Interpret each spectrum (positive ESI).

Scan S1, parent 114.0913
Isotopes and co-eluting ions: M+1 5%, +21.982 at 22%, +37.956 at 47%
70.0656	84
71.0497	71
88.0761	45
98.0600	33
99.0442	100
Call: Composition C6H12NO+; not identified further. Confidence 0.96. Elutes at 3.0 min. Energy setting: 35.
Annotated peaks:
- 70.0656: C4H8N+ loss of C2H4O
- 71.0497: C4H7O+ loss of C2H5N
- 88.0761: C4H10NO+ loss of C2H2
- 98.0600: C5H8NO+ loss of CH4

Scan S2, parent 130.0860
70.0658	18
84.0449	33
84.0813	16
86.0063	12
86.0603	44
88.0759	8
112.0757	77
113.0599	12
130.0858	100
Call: C6H12NO2+; most likely C6H11NO2 as [M+H]+. No structure assigned. Confidence 0.84. The spectrum may be mixed. Elutes at 3.0 min. Energy setting: 35.
Annotated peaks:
- 70.0658: C4H8N+ loss of C2H4O2
- 84.0449: C4H6NO+ loss of C2H6O
- 84.0813: C5H10N+ loss of CH2O2
- 86.0603: C4H8NO+ loss of C2H4O
- 88.0759: C4H10NO+ loss of C2H2O
- 112.0757: C6H10NO+ loss of H2O
- 113.0599: C6H9O2+ loss of NH3
- 130.0858: precursor

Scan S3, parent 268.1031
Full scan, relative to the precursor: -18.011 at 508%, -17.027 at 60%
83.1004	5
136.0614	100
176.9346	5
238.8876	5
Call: C10H14N5O4+; most likely C10H13N5O4 as [M+H]+. No structure assigned. Confidence 0.72. Elutes at 3.3 min. Energy setting: 35.
Annotated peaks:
- 136.0614: C5H6N5+
Chance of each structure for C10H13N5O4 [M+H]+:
- 0.27 Adenosine, Nc1ncnc2c1ncn2C1OC(CO)C(O)C1O
- 0.04 2-(hydroxymethyl)-5-(2-imino-1H-purin-9-yl)oxolane-3,4-diol, N=c1nc2c(c[nH]1)ncn2C1OC(CO)C(O)C1O
- 0.69 none of these

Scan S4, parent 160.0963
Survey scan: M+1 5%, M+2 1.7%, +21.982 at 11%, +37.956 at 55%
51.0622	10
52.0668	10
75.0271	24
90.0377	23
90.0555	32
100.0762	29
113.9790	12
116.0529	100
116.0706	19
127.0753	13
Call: Composition C7H14NO3+; not identified further. A better scan would help confirm this. Some main peaks are unassigned, so the spectrum may be mixed. Elutes at 3.2 min. Energy setting: 35.

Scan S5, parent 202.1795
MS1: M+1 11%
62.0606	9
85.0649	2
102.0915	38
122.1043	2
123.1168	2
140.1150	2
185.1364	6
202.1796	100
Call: Likely 4-Hydroxy-1-(2-hydroxyethyl)-2,2,6,6-tetramethylpiperidine, CC1(C)CC(O)CC(C)(C)N1CCO (C11H23NO2, [M+H]+). Likely class: Piperidines. Confidence 0.76. Elutes at 3.2 min. Energy setting: 35.
Annotated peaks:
- 62.0606: C2H8NO+
- 85.0649: C5H9O+
- 102.0915: C5H12NO+
- 123.1168: C9H15+ loss of C2H9NO2
- 202.1796: precursor
Chance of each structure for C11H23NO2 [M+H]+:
- 0.76 4-Hydroxy-1-(2-hydroxyethyl)-2,2,6,6-tetramethylpiperidine, CC1(C)CC(O)CC(C)(C)N1CCO
- 0.04 1-(2-hydroxyethyl)-2,2,5,6-tetramethylpiperidin-4-ol, CC1C(O)CC(C)(C)N(CCO)C1C
- 0.04 1-(2-hydroxyethyl)-2,2,5,5-tetramethylpiperidin-4-ol, CC1(C)CN(CCO)C(C)(C)CC1O
- 0.16 none of these

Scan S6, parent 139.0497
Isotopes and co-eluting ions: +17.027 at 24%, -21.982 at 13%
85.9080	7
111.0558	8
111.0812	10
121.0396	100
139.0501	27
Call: C6H7N2O2+; most likely C6H6N2O2 as [M+H]+. No structure assigned. Confidence 0.77. Elutes at 3.3 min. Energy setting: 35.
Annotated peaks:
- 111.0558: C5H7N2O+ loss of CO
- 121.0396: C6H5N2O+ loss of H2O
- 139.0501: precursor
Chance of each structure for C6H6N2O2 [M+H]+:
- 0.28 Urocanic acid, O=C(O)C=Cc1cnc[nH]1
- 0.09 Nicoxamat, O=C(NO)c1cccnc1
- 0.08 2-aminonicotinic acid, Nc1ncccc1C(=O)O
- 0.55 none of these

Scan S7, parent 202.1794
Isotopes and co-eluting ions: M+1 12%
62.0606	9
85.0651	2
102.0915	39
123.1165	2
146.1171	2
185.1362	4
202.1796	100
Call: Likely 4-Hydroxy-1-(2-hydroxyethyl)-2,2,6,6-tetramethylpiperidine, CC1(C)CC(O)CC(C)(C)N1CCO (C11H23NO2, [M+H]+). Likely class: Piperidines. Confidence 0.78. Elutes at 2.8 min. Energy setting: 35.
Annotated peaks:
- 62.0606: C2H8NO+
- 85.0651: C5H9O+
- 102.0915: C5H12NO+
- 123.1165: C9H15+ loss of C2H9NO2
- 146.1171: C7H16NO2+ loss of C4H8
- 202.1796: precursor
Chance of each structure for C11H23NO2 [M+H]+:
- 0.78 4-Hydroxy-1-(2-hydroxyethyl)-2,2,6,6-tetramethylpiperidine, CC1(C)CC(O)CC(C)(C)N1CCO
- 0.04 1-(2-hydroxyethyl)-2,2,5,6-tetramethylpiperidin-4-ol, CC1C(O)CC(C)(C)N(CCO)C1C
- 0.04 1-(2-hydroxyethyl)-2,2,5,5-tetramethylpiperidin-4-ol, CC1(C)CN(CCO)C(C)(C)CC1O
- 0.14 none of these

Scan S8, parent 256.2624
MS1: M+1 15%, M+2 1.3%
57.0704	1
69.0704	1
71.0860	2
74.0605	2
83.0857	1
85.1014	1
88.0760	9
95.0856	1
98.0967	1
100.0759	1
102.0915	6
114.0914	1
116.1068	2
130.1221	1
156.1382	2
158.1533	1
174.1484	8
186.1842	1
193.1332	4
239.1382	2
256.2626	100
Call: [M+H]+ of C16H33NO; probably Palmitamide, CCCCCCCCCCCCCCCC(N)=O or a near isomer. Likely class: Fatty Acyls. Confidence 0.88. Elutes at 2.8 min. Energy setting: 35.
Annotated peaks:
- 57.0704: C4H9+
- 69.0704: C5H9+
- 71.0860: C5H11+
- 74.0605: C3H8NO+
- 83.0857: C6H11+
- 85.1014: C6H13+
- 88.0760: C4H10NO+
- 95.0856: C7H11+
- 98.0967: C6H12N+
- 100.0759: C5H10NO+
- 102.0915: C5H12NO+
- 114.0914: C6H12NO+
- 116.1068: C6H14NO+
- 130.1221: C7H16NO+
- 156.1382: C9H18NO+
- 158.1533: C9H20NO+ loss of C7H14
- 186.1842: C11H24NO+ loss of C5H10
- 256.2626: precursor
Chance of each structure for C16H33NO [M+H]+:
- 0.88 Palmitamide, CCCCCCCCCCCCCCCC(N)=O
- 0.12 none of these

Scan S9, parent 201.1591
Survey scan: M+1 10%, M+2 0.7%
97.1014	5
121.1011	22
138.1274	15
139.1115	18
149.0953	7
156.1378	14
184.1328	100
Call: [M+H]+ of C10H20N2O2; best candidate, uncertain: decanediamide, NC(=O)CCCCCCCCC(N)=O. Likely class: Fatty Acyls. Confidence 0.63. Elutes at 3.5 min. Energy setting: 35.
Annotated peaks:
- 97.1014: C7H13+
- 121.1011: C9H13+ loss of CH8N2O2
- 138.1274: C9H16N+ loss of CH5NO2
- 139.1115: C9H15O+ loss of CH6N2O
- 156.1378: C9H18NO+ loss of CH3NO
- 184.1328: C10H18NO2+ loss of NH3
Chance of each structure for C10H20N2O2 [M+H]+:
- 0.63 decanediamide, NC(=O)CCCCCCCCC(N)=O
- 0.03 2-methylnonanediamide, CC(CCCCCCC(N)=O)C(N)=O
- 0.34 none of these

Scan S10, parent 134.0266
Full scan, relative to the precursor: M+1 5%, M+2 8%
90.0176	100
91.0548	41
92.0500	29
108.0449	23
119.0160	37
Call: Tentative composition C4H8NO2S+. A better scan would help confirm this. Some main peaks are unassigned, so the spectrum may be mixed. Elutes at 3.2 min. Energy setting: 35.

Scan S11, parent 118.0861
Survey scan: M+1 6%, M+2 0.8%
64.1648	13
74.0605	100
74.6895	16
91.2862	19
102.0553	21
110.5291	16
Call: Composition C5H12NO2+; not identified further. Confidence 0.99. Elutes at 3.1 min. Energy setting: 35.
Annotated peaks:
- 74.0605: C3H8NO+ loss of C2H4O
- 102.0553: C4H8NO2+ loss of CH4

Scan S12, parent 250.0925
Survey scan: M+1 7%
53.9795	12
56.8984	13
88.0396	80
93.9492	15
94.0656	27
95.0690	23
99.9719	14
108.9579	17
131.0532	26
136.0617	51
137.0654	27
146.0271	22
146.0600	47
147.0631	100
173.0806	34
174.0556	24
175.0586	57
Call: Likely magnesium adduct ion: MgC8H19N2O3Cl+. Confidence 0.54. Elutes at 2.8 min. Energy setting: 35.

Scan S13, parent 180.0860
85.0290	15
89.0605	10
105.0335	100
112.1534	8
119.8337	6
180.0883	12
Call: Low-mass fragments fit 89.0605 C4H9O2+. The spectrum may be mixed. Elutes at 3.3 min. Energy setting: 35.

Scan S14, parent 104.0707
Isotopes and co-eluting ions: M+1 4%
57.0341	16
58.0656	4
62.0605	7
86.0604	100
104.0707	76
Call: [M+H]+ of C4H9NO2; a weak lead is 3-aminoisobutanoic acid, CC(CN)C(=O)O or something close to it. Confidence 0.69. Elutes at 3.0 min. Energy setting: 35.
Annotated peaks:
- 57.0341: C3H5O+ loss of CH5NO
- 58.0656: C3H8N+ loss of CH2O2
- 62.0605: C2H8NO+ loss of C2H2O
- 86.0604: C4H8NO+ loss of H2O
- 104.0707: precursor
Chance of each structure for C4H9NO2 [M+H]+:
- 0.40 3-aminoisobutanoic acid, CC(CN)C(=O)O
- 0.60 none of these

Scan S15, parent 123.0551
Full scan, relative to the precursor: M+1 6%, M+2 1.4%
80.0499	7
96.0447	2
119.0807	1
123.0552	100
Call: [M+H]+ of C6H6N2O; best candidate, uncertain: Nicotinamide, NC(=O)c1cccnc1. Confidence 0.59. Elutes at 3.6 min. Energy setting: 35.
Annotated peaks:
- 80.0499: C5H6N+ loss of HNCO
- 96.0447: C5H6NO+ loss of HCN
- 123.0552: precursor
Chance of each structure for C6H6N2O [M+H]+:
- 0.59 Nicotinamide, NC(=O)c1cccnc1
- 0.27 Isonicotinamide, NC(=O)c1ccncc1
- 0.14 none of these

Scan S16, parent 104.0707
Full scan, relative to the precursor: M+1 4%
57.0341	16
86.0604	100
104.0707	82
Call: [M+H]+ of C4H9NO2; a weak lead is 3-aminoisobutanoic acid, CC(CN)C(=O)O or something close to it. Confidence 0.70. Elutes at 3.4 min. Energy setting: 35.
Annotated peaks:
- 57.0341: C3H5O+ loss of CH5NO
- 86.0604: C4H8NO+ loss of H2O
- 104.0707: precursor
Chance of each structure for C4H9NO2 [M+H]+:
- 0.40 3-aminoisobutanoic acid, CC(CN)C(=O)O
- 0.60 none of these

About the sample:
Sample origin: Mus musculus
MS platform: Thermo Q Exactive Orbitrap
Preparation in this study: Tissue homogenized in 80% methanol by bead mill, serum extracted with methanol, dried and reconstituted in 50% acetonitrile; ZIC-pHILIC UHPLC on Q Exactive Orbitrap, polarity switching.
Treatment: 13C-glucose infusion of dam for 3 hours
Time: embryonic day 15
Health: normal pregnancy (euglycemic)
Genotype: wild type dam
Material: maternal serum
Data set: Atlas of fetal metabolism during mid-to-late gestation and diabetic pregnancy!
